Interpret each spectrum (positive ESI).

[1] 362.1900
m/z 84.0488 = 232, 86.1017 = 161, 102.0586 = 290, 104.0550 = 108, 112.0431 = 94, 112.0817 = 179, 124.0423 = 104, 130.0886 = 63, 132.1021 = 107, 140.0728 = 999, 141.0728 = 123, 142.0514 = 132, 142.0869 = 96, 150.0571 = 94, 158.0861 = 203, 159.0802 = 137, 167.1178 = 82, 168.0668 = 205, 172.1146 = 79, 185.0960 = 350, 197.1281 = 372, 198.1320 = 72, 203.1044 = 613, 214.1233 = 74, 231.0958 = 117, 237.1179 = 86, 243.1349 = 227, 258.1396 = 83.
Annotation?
Composition C15H28N3O7+; not identified further. This scan alone may not settle the call. Some main peaks are unassigned, so the spectrum may be mixed. tR 154 s.

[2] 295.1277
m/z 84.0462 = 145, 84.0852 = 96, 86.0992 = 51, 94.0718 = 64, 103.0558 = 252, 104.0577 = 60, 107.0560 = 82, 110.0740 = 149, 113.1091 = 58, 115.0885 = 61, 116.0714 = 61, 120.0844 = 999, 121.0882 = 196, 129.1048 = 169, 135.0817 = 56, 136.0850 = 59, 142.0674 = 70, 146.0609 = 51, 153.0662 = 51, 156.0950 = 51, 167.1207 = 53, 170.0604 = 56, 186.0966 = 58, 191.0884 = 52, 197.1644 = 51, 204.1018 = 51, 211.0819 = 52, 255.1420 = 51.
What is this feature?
Ion C14H19N2O5+, likely [M+H]+ of C14H18N2O5; structure open. Some main peaks are unassigned, so the spectrum may be mixed. tR 140 s.

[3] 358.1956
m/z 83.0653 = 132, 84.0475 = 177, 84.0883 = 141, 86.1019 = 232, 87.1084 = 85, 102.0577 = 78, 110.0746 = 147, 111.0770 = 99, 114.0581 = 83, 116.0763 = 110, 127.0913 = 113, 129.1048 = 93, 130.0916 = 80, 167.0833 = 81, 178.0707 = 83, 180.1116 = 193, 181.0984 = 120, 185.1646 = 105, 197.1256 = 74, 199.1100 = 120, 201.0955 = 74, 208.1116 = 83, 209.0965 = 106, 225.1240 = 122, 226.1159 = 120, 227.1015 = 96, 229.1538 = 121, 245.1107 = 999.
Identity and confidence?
Ion formula probably C16H28N3O6+. This scan alone may not settle the call. Some main peaks are unassigned, so the spectrum may be mixed. tR 151 s.

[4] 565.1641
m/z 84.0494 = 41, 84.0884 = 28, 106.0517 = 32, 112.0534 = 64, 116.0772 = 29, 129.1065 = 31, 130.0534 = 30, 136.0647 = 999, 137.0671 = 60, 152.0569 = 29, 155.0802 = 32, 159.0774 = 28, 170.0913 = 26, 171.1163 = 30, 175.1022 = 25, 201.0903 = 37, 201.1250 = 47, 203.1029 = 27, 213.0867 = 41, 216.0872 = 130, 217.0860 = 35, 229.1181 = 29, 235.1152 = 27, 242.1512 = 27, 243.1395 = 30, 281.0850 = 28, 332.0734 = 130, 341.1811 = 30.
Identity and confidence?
[M+H]+ of C20H25N10O8P; a weak lead is Nc1ncnc2c1ncn2C1CC(O)C(COP(=O)(O)OCC2OC(n3cnc4c(N)ncnc43)CC2O)O1 or something close to it. Confidence 0.50. tR 147 s.
Structure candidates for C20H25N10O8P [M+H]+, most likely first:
dApdA, Nc1ncnc2c1ncn2C1CC(O)C(COP(=O)(O)OC2CC(n3cnc4c(N)ncnc43)OC2CO)O1 (0.23)
Nc1ncnc2c1ncn2C1CC(O)C(COP(=O)(O)OCC2OC(n3cnc4c(N)ncnc43)CC2O)O1 (0.10)
Nc1ncnc2c1ncn2C1CC(O)C(COP(=O)(O)OC2CC(CO)OC2n2cnc3c(N)ncnc32)O1 (0.05)
Cc1cn(C2CC(N=[N+]=[N-])C(COP(=O)(O)OCC3CCC(n4cnc5c(N)ncnc54)O3)O2)c(=O)[nH]c1=O (0.03)
not listed (0.59)

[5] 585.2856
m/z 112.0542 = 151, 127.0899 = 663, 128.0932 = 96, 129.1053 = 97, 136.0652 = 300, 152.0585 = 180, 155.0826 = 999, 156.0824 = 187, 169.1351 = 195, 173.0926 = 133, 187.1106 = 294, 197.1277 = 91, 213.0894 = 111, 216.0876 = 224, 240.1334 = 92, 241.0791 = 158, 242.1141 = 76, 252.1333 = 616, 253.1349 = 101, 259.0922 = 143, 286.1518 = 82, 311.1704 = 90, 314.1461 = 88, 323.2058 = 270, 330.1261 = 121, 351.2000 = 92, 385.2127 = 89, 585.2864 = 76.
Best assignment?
Ion formula probably C25H41N6O10+. This scan alone may not settle the call. Confidence 0.72. tR 155 s.
Structure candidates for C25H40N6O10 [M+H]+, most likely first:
CC(C)C(NC(=O)C1CCCN1C(=O)C1CCCN1C(=O)CN)C(=O)NC(CO)C(=O)NC(CCC(=O)O)C(=O)O (in silico) (0.12)
not listed (0.88)
Peak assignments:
585.2864 = C25H41N6O10+ precursor
385.2127 = C22H29N2O4+
351.2000 = C12H27N6O6+
330.1261 = C8H20N5O9+
286.1518 = C11H20N5O4+
259.0922 = C10H15N2O6+
252.1333 = C10H16N6O2+•
242.1141 = C10H16N3O4+
241.0791 = C5H13N4O7+
213.0894 = C10H9N6+
187.1106 = C11H13N3+•
173.0926 = C7H13N2O3+
155.0826 = C7H11N2O2+
152.0585 = C7H8N2O2+•

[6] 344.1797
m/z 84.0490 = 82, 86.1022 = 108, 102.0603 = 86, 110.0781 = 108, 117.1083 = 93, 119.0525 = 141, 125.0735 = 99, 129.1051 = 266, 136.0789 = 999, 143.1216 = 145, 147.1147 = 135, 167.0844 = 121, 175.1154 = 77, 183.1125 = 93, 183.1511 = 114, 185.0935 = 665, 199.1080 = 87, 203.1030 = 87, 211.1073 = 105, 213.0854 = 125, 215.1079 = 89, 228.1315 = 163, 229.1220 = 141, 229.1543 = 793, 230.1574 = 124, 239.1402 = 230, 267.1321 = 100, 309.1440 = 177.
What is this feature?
Ion formula probably C15H26N3O6+. This ion alone may not settle the call. tR 155 s.

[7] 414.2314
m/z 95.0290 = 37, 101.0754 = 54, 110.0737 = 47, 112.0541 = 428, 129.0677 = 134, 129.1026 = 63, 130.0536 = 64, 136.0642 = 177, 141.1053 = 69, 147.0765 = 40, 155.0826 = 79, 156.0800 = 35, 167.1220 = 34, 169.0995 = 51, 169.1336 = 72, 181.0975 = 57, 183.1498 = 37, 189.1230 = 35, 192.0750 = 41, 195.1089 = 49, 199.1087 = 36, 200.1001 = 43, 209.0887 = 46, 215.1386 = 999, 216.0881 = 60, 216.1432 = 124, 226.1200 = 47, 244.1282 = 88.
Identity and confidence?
Ion C18H32N5O6+, likely [M+H]+ of C18H31N5O6; structure open. This scan alone may not settle the call. Confidence 0.72. tR 149 s.
Structure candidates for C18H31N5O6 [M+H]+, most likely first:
CC(NC(=O)C(N)CCC(N)=O)C(=O)N1CCCC1C(=O)NC(C(=O)O)C(C)C (in silico) (0.06)
CC(N)C(=O)NC(CCC(N)=O)C(=O)N1CCCC1C(=O)NC(C(=O)O)C(C)C (in silico) (0.04)
not listed (0.90)
Peak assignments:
216.0881 = C10H10N5O+
215.1386 = C10H19N2O3+
209.0887 = C5H13N4O5+
195.1089 = C5H15N4O4+
181.0975 = C9H13N2O2+
169.1336 = C9H17N2O+
155.0826 = C7H11N2O2+
136.0642 = C7H8N2O+•
129.1026 = C6H13N2O+

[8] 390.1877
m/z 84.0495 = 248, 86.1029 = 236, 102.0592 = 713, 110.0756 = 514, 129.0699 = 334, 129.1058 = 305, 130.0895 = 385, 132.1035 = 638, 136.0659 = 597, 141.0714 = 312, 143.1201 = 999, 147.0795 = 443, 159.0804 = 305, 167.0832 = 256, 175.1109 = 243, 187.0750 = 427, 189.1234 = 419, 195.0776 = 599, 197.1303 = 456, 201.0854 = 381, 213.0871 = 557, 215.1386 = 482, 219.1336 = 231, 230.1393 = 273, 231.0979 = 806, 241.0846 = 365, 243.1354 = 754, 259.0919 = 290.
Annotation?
By mass alone: 129.0699 C10H9+. No confident formula. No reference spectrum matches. tR 154 s.

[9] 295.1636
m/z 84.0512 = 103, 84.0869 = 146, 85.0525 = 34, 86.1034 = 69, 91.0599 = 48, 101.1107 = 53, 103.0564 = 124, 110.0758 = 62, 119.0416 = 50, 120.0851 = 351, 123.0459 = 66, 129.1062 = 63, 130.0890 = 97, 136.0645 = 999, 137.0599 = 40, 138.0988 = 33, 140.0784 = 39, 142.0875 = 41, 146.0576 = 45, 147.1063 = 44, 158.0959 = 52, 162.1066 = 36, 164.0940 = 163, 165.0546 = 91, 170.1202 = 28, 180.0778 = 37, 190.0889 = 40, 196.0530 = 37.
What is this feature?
Composition C15H23N2O4+; not identified further. This scan alone may not settle the call. tR 154 s.

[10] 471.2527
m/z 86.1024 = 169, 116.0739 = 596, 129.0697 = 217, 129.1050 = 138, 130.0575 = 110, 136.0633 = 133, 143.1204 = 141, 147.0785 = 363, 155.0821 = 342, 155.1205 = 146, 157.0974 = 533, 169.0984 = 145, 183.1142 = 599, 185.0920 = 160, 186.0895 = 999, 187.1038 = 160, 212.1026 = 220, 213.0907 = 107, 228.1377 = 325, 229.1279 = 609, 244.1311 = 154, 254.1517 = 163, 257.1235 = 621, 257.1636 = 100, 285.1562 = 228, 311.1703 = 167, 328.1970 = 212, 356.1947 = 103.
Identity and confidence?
By mass alone: 157.0974 C7H13N2O2+, 155.0821 C7H11N2O2+, 129.0697 C10H9+. No confident formula. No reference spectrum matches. tR 151 s.

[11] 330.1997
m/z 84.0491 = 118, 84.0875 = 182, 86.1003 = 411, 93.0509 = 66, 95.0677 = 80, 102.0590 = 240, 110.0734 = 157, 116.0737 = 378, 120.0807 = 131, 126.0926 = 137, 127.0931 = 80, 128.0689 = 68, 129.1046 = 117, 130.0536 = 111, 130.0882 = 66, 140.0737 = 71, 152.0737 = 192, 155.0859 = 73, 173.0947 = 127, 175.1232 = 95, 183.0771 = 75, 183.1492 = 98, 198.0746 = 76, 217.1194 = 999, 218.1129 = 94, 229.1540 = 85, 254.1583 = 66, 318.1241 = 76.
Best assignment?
Ion formula probably C15H28N3O5+. This scan alone may not settle the call. tR 151 s.

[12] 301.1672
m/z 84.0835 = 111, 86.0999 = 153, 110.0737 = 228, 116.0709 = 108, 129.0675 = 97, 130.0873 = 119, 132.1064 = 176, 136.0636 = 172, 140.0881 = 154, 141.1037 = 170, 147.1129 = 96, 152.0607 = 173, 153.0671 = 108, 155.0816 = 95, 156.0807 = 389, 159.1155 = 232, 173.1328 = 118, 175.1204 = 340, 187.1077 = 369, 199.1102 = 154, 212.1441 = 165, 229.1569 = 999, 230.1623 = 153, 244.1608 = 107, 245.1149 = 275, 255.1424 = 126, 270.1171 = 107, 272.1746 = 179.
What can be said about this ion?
By mass alone: 173.1328 C13H17+, 156.0807 C11H10N+, 155.0816 C7H11N2O2+, 147.1129 C6H15N2O2+, 116.0709 C5H10NO2+. No confident formula. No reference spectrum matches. tR 145 s.

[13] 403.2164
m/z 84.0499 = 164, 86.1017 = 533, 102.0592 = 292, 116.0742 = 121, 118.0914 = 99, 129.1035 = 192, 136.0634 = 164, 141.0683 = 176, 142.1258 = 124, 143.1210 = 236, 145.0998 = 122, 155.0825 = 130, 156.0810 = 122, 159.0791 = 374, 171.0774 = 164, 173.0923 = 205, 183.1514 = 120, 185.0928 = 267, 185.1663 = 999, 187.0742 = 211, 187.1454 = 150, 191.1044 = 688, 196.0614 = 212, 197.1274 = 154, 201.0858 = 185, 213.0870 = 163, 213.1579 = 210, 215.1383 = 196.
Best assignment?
Ion formula probably C17H31N4O7+. This scan alone may not settle the call. tR 157 s.

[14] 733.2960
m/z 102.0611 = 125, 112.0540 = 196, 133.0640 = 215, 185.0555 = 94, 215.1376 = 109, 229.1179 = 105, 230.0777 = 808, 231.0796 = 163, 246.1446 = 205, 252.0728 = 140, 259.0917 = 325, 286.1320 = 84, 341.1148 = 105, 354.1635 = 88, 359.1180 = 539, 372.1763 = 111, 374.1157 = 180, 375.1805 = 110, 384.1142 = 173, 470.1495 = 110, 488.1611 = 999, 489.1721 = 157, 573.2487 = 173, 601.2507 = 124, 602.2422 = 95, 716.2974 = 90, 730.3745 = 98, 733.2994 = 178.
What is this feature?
Ion formula probably C28H45N8O15+. Confidence 0.52. tR 144 s.
Peak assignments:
733.2994 = C28H45N8O15+ precursor
602.2422 = C23H36N7O12+
489.1721 = C20H29N2O12+
354.1635 = C11H24N5O8+
246.1446 = C10H20N3O4+
230.0777 = C8H12N3O5+
229.1179 = C10H17N2O4+
185.0555 = C7H9N2O4+

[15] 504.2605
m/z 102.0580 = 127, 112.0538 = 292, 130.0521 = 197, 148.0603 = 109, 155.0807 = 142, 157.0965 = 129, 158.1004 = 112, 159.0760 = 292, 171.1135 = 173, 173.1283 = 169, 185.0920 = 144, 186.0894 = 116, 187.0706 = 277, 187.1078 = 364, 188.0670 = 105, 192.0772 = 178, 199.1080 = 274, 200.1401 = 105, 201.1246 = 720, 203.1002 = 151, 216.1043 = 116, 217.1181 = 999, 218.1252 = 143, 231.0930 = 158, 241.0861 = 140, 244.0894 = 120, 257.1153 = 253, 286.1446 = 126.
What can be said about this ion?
By mass alone: 159.0760 C6H11N2O3+. No confident formula. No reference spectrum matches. tR 144 s.

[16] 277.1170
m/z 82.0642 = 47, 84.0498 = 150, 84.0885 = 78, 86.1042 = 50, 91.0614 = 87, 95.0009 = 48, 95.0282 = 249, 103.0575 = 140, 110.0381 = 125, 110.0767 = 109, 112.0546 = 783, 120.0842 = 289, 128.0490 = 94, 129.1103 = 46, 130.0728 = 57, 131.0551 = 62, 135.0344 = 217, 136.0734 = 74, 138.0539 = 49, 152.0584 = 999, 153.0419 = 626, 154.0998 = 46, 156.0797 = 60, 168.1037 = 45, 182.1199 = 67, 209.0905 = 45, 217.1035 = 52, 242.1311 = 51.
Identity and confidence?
Ion formula probably C14H17N2O4+. Some main peaks are unassigned, so the spectrum may be mixed. tR 143 s.

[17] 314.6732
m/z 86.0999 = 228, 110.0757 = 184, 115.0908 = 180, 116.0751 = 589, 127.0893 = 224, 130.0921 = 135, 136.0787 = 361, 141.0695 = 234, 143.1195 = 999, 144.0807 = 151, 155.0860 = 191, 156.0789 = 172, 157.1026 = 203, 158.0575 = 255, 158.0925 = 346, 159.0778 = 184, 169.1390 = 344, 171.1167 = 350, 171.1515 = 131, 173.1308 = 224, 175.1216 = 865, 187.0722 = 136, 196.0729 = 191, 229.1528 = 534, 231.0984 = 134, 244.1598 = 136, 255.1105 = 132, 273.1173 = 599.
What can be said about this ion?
No confident formula. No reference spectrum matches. tR 148 s.

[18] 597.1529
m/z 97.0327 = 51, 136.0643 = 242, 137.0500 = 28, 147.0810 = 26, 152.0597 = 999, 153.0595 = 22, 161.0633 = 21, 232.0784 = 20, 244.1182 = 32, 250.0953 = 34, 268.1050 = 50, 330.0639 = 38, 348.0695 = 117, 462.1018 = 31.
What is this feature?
Ion C20H26N10O10P+, likely [M+H]+ of C20H25N10O10P; structure open. This scan alone may not settle the call. Confidence 0.72. tR 141 s.
Structure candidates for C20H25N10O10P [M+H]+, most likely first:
Nc1ncc2ncn(C3OC(COP(=O)(O)C4C(O)C(CO)OC4n4cnc5c(=O)[nH]c(N)nc54)C(O)C3O)c2n1 (0.08)
Nc1nc2c(ncn2C2OC(CO)C(O)C2P(=O)(O)OCC2OC(n3cnc4c(N)ncnc43)C(O)C2O)c(=O)[nH]1 (0.06)
Nc1nc2c(ncn2C2CC(O)C(COP(=O)(O)OC3CC(n4cnc5c(=O)[nH]c(N)nc54)OC3CO)O2)c(=O)[nH]1 (0.04)
CC1OC(n2cnc3c(N)ncnc32)C(O)C1OP(=O)(O)OCC1OC(n2cnc3c(=O)[nH]c(N)nc32)C(O)C1O (0.04)
not listed (0.78)

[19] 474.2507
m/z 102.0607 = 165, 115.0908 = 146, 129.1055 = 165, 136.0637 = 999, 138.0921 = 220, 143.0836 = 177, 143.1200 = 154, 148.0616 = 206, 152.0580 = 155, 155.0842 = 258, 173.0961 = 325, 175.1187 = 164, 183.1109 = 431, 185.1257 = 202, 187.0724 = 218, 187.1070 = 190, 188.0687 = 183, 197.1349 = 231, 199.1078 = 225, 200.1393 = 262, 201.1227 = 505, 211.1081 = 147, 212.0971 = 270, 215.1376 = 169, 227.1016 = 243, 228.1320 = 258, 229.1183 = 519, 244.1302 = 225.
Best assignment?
By mass alone: 138.0921 C8H12NO+. No confident formula. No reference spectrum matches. tR 146 s.

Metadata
Organism: Mus musculus
Instrument: maXis 4G
This injection: treatment: taurocholic acid gavage; extract: methanol-water (7:3); material: jejunum
Project: Bile acids gavage experiment
Tags: bile acids, mice
